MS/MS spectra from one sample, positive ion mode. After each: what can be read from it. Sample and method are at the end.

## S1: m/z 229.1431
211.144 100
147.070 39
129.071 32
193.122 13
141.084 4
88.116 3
Ion formula C12H21O4+; adduct and structure open. This scan alone may not settle the call. Much of the strong signal is not assigned to this ion. RT = 441 s

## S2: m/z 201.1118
129.090 100 C7H13O2+ (C3H4O2 lost)
183.101 97 C10H15O3+ (H2O lost)
111.093 30
147.059 6
157.050 4 C7H9O4+ (C3H8 lost)
101.114 4
155.157 4
169.057 4
173.049 3
165.105 2
Best ion formula, uncertain: C10H17O4+. This scan alone may not settle the call. RT = 442 s

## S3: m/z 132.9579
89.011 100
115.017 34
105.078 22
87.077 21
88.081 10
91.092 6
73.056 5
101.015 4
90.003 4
Likely inorganic or metal-containing ion. This scan alone may not settle the call. RT = 442 s

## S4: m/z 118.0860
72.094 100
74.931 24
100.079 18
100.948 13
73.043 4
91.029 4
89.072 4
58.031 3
Best ion formula, uncertain: C5H12NO2+. RT = 442 s

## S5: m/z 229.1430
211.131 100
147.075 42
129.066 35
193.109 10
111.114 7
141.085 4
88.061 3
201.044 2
Likely formula C12H20O4 ([M+H]+, ion C12H21O4+). RT = 442 s

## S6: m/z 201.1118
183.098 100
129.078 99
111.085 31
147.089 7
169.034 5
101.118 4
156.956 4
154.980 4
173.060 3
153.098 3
Best ion formula, uncertain: C10H17O4+. This scan alone may not settle the call. Much of the strong signal is not assigned to this ion. RT = 443 s

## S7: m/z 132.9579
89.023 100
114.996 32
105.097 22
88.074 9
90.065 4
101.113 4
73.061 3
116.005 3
Likely inorganic or metal-containing ion. This scan alone may not settle the call. RT = 443 s

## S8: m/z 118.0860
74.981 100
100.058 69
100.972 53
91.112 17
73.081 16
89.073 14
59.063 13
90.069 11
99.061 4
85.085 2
Best ion formula, uncertain: C5H12NO2+. Much of the strong signal is not assigned to this ion. RT = 443 s

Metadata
Source: Homo sapiens
Instrument: LTQ Orbitrap Velos (Thermo Scientific)
Material: maternal plasma
Title: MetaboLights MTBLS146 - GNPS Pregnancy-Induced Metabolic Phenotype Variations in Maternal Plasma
